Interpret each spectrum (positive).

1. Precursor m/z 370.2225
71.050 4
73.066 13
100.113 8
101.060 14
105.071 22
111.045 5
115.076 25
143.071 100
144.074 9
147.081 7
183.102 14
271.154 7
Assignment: Tentative formulas, best first: C19H32NO6+ (87% of fragment height). Assuming C19H32NO6+: fragment formulas: 271.154 C14H23O5+, 183.102 C10H15O3+, 147.081 C10H11O+, 115.076 C6H11O2+, 111.045 C6H7O2+, 105.071 C8H9+, 101.060 C5H9O2+, 73.066 C4H9O+, 71.050 C4H7O+. tR 11.0 min.

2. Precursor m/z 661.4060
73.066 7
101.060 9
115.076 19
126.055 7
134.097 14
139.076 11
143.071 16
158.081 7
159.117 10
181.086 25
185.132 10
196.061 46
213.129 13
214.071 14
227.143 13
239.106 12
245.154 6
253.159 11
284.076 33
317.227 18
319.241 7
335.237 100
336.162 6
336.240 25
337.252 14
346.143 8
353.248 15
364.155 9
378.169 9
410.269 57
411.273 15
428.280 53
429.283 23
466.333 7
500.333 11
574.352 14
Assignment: By mass alone: 159.117 C12H15+, 134.097 C9H12N+, 73.066 C4H9O+. tR 11.0 min.

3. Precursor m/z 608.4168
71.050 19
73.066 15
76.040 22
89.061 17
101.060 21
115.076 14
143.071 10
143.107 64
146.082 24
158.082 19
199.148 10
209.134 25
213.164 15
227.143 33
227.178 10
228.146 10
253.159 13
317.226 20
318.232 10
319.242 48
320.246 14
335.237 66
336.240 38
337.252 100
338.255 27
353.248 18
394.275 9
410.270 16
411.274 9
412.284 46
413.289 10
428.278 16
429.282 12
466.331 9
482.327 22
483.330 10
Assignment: By mass alone: 146.082 C6H12NO3+, 101.060 C5H9O2+, 89.061 C4H9O2+, 76.040 C2H6NO2+, 73.066 C4H9O+, 71.050 C4H7O+. Commonly read as 89.061 (polyethylene glycol unit), though other structures fit. tR 11.0 min.

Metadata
Organism: Fusarium fujikuroi
Mass spectrometer: Q Exactive
This injection: medium: high-nitrogen ICI medium (60 mM NH4NO3); treatment: conditioned medium of R. solanacearum ΔrmyA mutant (no ralsolamycin); material: culture extract
Data set: Fusarium
MassIVE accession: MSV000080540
